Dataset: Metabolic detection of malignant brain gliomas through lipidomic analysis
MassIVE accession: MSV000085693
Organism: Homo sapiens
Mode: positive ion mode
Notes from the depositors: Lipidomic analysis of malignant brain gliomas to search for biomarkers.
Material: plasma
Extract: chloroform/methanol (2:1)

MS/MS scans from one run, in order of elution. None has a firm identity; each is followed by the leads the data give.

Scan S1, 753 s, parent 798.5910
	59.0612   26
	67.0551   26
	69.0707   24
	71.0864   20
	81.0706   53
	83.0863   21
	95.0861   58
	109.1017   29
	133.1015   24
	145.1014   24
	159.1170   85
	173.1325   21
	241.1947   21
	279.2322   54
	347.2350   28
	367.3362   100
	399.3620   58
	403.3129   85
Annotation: Fragments with one fitting formula: 159.1170 C12H15+, 145.1014 C11H13+, 109.1017 C8H13+, 95.0861 C7H11+, 81.0706 C6H9+, 69.0707 C5H9+, 67.0551 C5H7+, 59.0612 C2H7N2+.

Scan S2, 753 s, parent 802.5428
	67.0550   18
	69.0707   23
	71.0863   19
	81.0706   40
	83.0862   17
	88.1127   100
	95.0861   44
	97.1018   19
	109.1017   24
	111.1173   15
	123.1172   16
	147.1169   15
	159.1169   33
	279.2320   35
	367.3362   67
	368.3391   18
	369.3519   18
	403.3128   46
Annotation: Fragments with one fitting formula: 159.1169 C12H15+, 109.1017 C8H13+, 97.1018 C7H13+, 95.0861 C7H11+, 88.1127 C5H14N+, 81.0706 C6H9+, 71.0863 C5H11+, 69.0707 C5H9+.

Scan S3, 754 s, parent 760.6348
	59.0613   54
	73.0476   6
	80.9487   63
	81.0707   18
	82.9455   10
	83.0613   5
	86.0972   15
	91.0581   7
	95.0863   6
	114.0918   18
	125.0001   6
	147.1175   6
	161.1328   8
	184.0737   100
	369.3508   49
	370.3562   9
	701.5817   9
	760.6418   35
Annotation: Fragments with one fitting formula: 161.1328 C12H17+, 147.1175 C11H15+, 95.0863 C7H11+, 86.0972 C5H12N+, 83.0613 C4H7N2+, 81.0707 C6H9+, 59.0613 C2H7N2+.

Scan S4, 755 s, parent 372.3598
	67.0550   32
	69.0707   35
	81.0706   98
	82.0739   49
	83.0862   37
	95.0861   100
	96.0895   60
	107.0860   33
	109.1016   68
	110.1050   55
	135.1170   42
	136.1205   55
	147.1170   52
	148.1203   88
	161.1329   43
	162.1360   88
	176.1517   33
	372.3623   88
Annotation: Fragments with one fitting formula: 161.1329 C12H17+, 147.1170 C11H15+, 135.1170 C10H15+, 109.1016 C8H13+, 95.0861 C7H11+, 83.0862 C6H11+, 81.0706 C6H9+, 69.0707 C5H9+.

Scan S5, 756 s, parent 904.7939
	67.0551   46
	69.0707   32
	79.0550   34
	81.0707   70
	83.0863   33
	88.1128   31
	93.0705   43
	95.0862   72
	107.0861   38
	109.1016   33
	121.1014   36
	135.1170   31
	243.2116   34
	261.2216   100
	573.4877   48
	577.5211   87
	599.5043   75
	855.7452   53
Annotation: Fragment formulas: 577.5211 C37H69O4+, 261.2216 C18H29O+, 95.0862 C7H11+. Ion formula probably C56H106NO7+. (p = 0.83)

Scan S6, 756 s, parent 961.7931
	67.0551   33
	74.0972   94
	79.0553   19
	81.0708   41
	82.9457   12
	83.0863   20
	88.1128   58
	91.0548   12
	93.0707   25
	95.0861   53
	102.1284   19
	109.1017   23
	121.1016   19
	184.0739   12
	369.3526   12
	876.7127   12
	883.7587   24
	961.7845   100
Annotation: Fragments with one fitting formula: 109.1017 C8H13+, 95.0861 C7H11+, 93.0707 C7H9+, 88.1128 C5H14N+, 83.0863 C6H11+, 81.0708 C6H9+, 74.0972 C4H12N+, 67.0551 C5H7+.

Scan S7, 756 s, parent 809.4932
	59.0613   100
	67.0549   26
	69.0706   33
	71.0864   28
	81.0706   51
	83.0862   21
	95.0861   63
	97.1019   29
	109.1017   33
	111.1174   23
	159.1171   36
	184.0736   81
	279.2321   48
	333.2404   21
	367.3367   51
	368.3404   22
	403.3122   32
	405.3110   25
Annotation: Fragments with one fitting formula: 159.1171 C12H15+, 109.1017 C8H13+, 97.1019 C7H13+, 95.0861 C7H11+, 81.0706 C6H9+, 71.0864 C5H11+, 69.0706 C5H9+, 59.0613 C2H7N2+.

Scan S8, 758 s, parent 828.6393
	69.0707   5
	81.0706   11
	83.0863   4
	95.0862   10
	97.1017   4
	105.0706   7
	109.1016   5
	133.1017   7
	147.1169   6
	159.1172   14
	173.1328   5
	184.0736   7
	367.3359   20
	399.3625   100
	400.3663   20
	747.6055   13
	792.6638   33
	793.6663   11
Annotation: Mass differences fit HCl to 792.6638. Fragments with one fitting formula: 159.1172 C12H15+, 147.1169 C11H15+, 133.1017 C10H13+, 109.1016 C8H13+, 105.0706 C8H9+, 95.0862 C7H11+, 81.0706 C6H9+, 69.0707 C5H9+.

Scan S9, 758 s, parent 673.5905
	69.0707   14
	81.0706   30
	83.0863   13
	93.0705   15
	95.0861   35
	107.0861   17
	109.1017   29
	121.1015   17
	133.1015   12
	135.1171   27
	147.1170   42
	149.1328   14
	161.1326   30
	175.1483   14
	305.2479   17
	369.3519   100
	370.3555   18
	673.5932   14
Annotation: Main product ions: 369.3519 C27H45+, 161.1326 C12H17+, 147.1170 C11H15+, 95.0861 C7H11+. Likely the lipid CE 20:4 (C47H76O2, [M+H]+). (p = 0.83)

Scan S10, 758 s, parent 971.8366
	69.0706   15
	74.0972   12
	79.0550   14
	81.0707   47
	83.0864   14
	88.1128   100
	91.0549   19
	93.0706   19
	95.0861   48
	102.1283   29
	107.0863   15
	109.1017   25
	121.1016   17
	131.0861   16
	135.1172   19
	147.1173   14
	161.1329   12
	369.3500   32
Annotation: Ion formula probably C60H111N2O7+. This ion alone may not settle the call. (p = 0.50)

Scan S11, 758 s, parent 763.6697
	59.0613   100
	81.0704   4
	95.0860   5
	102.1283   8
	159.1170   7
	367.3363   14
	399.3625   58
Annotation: Fragments with one fitting formula: 159.1170 C12H15+, 102.1283 C6H16N+, 59.0613 C2H7N2+.

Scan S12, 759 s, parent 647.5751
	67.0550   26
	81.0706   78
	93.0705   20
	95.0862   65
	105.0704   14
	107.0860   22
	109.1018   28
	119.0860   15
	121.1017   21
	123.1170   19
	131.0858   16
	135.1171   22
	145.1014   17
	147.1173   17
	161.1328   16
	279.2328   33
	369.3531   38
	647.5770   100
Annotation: Main product ions: 369.3531 C27H45+, 95.0862 C7H11+, 81.0706 C6H9+. Tentatively the lipid CE 18:3 (C45H74O2, [M+H]+). (p = 0.58)

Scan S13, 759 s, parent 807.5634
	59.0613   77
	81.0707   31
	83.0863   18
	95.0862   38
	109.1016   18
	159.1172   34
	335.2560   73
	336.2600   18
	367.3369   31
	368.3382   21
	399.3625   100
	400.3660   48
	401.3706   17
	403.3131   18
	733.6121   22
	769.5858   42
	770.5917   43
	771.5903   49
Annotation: Mass differences fit HCl to 771.5903. Fragments with one fitting formula: 159.1172 C12H15+, 109.1016 C8H13+, 95.0862 C7H11+, 83.0863 C6H11+, 81.0707 C6H9+, 59.0613 C2H7N2+.

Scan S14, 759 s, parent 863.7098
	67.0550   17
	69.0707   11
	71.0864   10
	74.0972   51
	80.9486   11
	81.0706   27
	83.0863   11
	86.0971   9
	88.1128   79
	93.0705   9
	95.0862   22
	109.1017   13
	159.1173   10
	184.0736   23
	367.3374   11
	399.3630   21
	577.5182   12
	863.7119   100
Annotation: Fragments with one fitting formula: 109.1017 C8H13+, 95.0862 C7H11+, 88.1128 C5H14N+, 83.0863 C6H11+, 81.0706 C6H9+, 74.0972 C4H12N+, 69.0707 C5H9+, 67.0550 C5H7+.

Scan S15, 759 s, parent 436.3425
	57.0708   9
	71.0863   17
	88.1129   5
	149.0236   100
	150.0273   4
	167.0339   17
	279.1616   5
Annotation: Peaks explained: 167.0339 C8H7O4+, 149.0236 C8H5O3+, 71.0863 C5H11+, 57.0708 C4H9+. C26H46NO4+; most likely C26H42O4 as [M+NH4]+. No structure assigned. (p = 0.91).
Candidates for C26H42O4 [M+NH4]+, with the chance of each: Dinonyl phthalate, CCCCCCCCCOC(=O)c1ccccc1C(=O)OCCCCCCCCC, p=0.11 | Octyl decyl phthalate, CCCCCCCCCCOC(=O)c1ccccc1C(=O)OCCCCCCCC, p=0.05 | 1-O-heptyl 2-O-undecyl benzene-1,2-dicarboxylate, CCCCCCCCCCCOC(=O)c1ccccc1C(=O)OCCCCCCC, p=0.04 | bis(2-ethylheptyl) benzene-1,2-dicarboxylate, CCCCCC(CC)COC(=O)c1ccccc1C(=O)OCC(CC)CCCCC, p=0.03 | not listed, p=0.77

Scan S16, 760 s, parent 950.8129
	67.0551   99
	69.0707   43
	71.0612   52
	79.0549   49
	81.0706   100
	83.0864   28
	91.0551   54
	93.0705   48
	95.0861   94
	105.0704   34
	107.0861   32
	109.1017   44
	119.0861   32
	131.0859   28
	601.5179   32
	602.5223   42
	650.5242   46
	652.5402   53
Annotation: Ion formula C61H108NO6+; adduct and structure open. A better scan would help confirm this. (p = 0.95)

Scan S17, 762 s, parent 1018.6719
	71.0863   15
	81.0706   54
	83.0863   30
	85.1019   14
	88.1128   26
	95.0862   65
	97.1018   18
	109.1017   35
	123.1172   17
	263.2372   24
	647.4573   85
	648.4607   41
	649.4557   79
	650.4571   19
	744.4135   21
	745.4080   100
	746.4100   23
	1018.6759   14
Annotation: Fragments with one fitting formula: 123.1172 C9H15+, 109.1017 C8H13+, 97.1018 C7H13+, 95.0862 C7H11+, 88.1128 C5H14N+, 83.0863 C6H11+, 81.0706 C6H9+, 71.0863 C5H11+.

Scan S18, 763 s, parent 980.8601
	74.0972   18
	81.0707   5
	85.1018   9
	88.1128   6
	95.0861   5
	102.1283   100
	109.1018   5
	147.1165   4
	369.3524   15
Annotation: Ion formula probably C63H114NO6+. A better scan would help confirm this. (p = 0.79)

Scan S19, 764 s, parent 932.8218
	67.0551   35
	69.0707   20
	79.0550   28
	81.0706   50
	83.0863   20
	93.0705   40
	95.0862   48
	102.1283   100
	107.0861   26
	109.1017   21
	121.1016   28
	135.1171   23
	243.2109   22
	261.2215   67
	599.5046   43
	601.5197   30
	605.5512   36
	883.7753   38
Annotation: Fragment formulas: 261.2215 C18H29O+, 95.0862 C7H11+, 81.0706 C6H9+. Ion formula probably C58H110NO7+. (p = 0.59)

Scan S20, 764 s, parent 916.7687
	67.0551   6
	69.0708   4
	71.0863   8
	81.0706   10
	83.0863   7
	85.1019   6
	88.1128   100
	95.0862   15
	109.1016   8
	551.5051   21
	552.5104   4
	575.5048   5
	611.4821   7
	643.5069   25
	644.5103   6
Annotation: Ion formula probably C60H102NO5+. This ion alone may not settle the call. (p = 0.62)

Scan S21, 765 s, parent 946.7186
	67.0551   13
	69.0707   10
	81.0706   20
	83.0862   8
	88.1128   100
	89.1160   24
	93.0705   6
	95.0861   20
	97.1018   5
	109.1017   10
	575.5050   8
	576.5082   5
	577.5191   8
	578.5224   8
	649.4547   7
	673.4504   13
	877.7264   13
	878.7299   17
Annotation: Ion formula probably C52H100NO13+. This spectrum alone may not be enough to confirm it. (p = 0.66)

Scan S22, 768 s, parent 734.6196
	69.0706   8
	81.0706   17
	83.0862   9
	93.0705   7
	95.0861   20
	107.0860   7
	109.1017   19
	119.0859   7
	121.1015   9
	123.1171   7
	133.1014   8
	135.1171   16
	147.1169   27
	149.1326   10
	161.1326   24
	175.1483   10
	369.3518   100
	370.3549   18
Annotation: Fragments with one fitting formula: 161.1326 C12H17+, 149.1326 C11H17+, 147.1169 C11H15+, 135.1171 C10H15+, 109.1017 C8H13+, 95.0861 C7H11+, 83.0862 C6H11+, 81.0706 C6H9+.

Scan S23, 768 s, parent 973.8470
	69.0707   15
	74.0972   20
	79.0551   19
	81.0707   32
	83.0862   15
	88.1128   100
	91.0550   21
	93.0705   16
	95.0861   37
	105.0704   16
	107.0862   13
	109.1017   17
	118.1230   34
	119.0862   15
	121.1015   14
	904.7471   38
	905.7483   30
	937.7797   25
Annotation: Fragments with one fitting formula: 118.1230 C6H16NO+, 109.1017 C8H13+, 95.0861 C7H11+, 91.0550 C7H7+, 88.1128 C5H14N+, 81.0707 C6H9+, 79.0551 C6H7+, 74.0972 C4H12N+.

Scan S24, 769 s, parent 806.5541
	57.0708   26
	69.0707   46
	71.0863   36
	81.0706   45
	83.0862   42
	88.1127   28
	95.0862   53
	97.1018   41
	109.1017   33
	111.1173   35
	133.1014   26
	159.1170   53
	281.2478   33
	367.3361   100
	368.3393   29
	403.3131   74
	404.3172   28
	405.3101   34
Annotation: Fragments with one fitting formula: 159.1170 C12H15+, 111.1173 C8H15+, 97.1018 C7H13+, 95.0862 C7H11+, 83.0862 C6H11+, 81.0706 C6H9+, 71.0863 C5H11+, 69.0707 C5H9+.

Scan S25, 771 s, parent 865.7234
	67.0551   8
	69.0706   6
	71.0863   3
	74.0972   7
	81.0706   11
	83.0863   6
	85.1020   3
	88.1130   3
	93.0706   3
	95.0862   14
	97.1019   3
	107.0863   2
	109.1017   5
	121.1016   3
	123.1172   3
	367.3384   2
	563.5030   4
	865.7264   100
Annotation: Peaks explained: 109.1017 C8H13+, 95.0862 C7H11+, 83.0863 C6H11+, 81.0706 C6H9+, 69.0706 C5H9+, 67.0551 C5H7+. C54H98NaO6+; most likely C54H98O6 as [M+Na]+. No structure assigned. (p = 0.92)
